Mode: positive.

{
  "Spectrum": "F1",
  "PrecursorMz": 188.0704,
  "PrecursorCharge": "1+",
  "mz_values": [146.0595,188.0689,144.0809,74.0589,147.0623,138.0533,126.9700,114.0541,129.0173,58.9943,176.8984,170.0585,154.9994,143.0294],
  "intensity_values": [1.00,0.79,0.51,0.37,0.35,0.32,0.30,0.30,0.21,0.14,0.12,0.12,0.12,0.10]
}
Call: Ion formula C11H10NO2+; adduct and structure open. Eluted at 42 s.

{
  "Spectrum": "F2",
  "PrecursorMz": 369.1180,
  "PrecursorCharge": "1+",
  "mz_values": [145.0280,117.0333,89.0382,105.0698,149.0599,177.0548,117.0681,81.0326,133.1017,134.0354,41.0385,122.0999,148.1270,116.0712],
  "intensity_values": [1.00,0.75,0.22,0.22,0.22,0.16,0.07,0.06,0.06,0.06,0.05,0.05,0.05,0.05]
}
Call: Tentatively 3-O-Feruloylquinic acid, COc1cc(C=CC(=O)OC2CC(O)(C(=O)O)CC(O)C2O)ccc1O (C17H20O9, [M+H]+). This scan alone may not settle the call. Eluted at 85 s.
Assigned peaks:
  m/z 41.0385 C3H5+
  m/z 81.0326 C5H5O+
  m/z 89.0382 C7H5+
  m/z 105.0698 C8H9+
  m/z 117.0333 C8H5O+
  m/z 133.1017 C10H13+
  m/z 145.0280 C9H5O2+
  m/z 149.0599 C9H9O2+
  m/z 177.0548 C10H9O3+
Structure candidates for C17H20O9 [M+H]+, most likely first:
  3-O-Feruloylquinic acid, COc1cc(C=CC(=O)OC2CC(O)(C(=O)O)CC(O)C2O)ccc1O (61%)
  4-Feruloylquinic acid, COc1cc(C=CC(=O)OC2C(O)CC(O)(C(=O)O)CC2O)ccc1O (6%)
  COc1cc(C=CC(=O)C2(O)CC(O)(C(=O)O)CC(O)C2O)ccc1O (4%)
  COC(=O)C1OCC(OC(=O)C=Cc2ccc(O)c(OC)c2)C(O)C1O (4%)
  other (25%)

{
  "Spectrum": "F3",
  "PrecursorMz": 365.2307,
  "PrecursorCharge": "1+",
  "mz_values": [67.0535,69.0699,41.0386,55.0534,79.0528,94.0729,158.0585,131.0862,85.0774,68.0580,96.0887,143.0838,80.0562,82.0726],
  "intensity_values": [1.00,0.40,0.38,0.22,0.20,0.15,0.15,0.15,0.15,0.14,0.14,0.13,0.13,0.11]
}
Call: Tentative composition C21H33O5+. This scan alone may not settle the call. Eluted at 111 s.
Assigned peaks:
  m/z 41.0386 C3H5+
  m/z 55.0534 C4H7+
  m/z 67.0535 C5H7+
  m/z 69.0699 C5H9+
  m/z 131.0862 C10H11+

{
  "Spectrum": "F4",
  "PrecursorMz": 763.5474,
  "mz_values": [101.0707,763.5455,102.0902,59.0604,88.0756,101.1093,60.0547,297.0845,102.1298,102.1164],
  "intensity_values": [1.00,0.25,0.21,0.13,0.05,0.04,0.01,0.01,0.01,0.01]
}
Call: Fragments with one fitting formula: 101.0707 C4H9N2O+, 88.0756 C4H10NO+, 59.0604 C2H7N2+. No confident formula. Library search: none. Eluted at 383 s.

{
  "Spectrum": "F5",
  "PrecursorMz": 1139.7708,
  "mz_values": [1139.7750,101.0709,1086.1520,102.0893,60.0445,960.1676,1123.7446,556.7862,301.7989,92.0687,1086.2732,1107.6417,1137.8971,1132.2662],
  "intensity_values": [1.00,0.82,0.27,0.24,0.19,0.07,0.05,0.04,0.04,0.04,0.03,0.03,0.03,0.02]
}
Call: Fragments with one fitting formula: 101.0709 C4H9N2O+, 60.0445 C2H6NO+. No confident formula. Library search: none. Eluted at 432 s.

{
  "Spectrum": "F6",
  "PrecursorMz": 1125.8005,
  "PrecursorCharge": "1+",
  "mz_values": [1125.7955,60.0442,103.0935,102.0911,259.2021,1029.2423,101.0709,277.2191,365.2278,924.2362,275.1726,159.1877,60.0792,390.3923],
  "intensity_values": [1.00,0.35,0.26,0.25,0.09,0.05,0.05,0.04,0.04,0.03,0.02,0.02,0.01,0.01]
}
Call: Fragments with one fitting formula: 101.0709 C4H9N2O+, 60.0442 C2H6NO+. No confident formula. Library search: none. Eluted at 442 s.

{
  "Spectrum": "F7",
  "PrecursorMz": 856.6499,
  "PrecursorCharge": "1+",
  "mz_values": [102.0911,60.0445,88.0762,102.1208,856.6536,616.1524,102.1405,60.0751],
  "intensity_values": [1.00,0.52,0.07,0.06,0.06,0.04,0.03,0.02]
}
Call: Fragments with one fitting formula: 88.0762 C4H10NO+, 60.0445 C2H6NO+. No confident formula. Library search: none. Eluted at 450 s.

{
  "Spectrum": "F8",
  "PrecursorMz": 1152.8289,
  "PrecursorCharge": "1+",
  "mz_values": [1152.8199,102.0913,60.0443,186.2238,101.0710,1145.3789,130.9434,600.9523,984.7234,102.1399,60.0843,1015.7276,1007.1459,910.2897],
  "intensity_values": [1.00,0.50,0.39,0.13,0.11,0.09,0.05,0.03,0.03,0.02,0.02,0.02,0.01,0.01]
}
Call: Fragments with one fitting formula: 101.0710 C4H9N2O+, 60.0443 C2H6NO+. No confident formula. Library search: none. Eluted at 470 s.

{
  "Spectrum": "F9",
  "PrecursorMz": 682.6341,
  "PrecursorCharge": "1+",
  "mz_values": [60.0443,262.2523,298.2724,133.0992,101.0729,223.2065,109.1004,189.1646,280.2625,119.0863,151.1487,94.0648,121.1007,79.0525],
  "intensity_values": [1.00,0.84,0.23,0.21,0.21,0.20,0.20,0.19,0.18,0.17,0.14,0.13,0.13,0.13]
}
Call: C42H84NO5+; most likely C42H83NO5 as [M+H]+. No structure assigned. Likely class: Sphingolipids. Eluted at 529 s.
Assigned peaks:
  m/z 60.0443 C2H6NO+
  m/z 94.0648 C6H8N+
  m/z 109.1004 C8H13+
  m/z 119.0863 C9H11+
  m/z 121.1007 C9H13+
  m/z 151.1487 C11H19+
  m/z 189.1646 C14H21+
  m/z 223.2065 C15H27O+
  m/z 262.2523 C18H32N+
  m/z 280.2625 C18H34NO+
  m/z 298.2724 C18H36NO2+

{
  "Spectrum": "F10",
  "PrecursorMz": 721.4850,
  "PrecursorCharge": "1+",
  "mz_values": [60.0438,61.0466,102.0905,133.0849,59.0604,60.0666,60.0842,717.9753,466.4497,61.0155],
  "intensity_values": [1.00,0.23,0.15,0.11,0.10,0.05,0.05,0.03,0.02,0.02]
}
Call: Fragments with one fitting formula: 60.0438 C2H6NO+, 59.0604 C2H7N2+. No confident formula. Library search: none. Eluted at 584 s.

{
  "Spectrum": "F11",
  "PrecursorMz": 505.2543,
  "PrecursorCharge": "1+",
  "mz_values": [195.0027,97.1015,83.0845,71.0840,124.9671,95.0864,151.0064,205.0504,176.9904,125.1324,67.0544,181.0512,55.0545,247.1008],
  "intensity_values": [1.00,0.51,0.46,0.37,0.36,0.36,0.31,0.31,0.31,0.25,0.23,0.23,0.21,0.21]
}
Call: Lipid LPG 16:1 (C22H43O9P, [M+Na]+); chains and positions are not fixed. This scan alone may not settle the call. Eluted at 592 s.
Assigned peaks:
  m/z 55.0545 C4H7+
  m/z 67.0544 C5H7+
  m/z 83.0845 C6H11+
  m/z 95.0864 C7H11+
  m/z 97.1015 C7H13+
  m/z 125.1324 C9H17+
  m/z 195.0027 C3H9NaO6P+
  m/z 205.0504 C11H9O4+

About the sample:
Organism: Thapsia garganica
Preparation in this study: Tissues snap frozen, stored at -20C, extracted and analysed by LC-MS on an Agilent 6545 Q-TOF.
Project: Thapsia Chemical Defense
MassIVE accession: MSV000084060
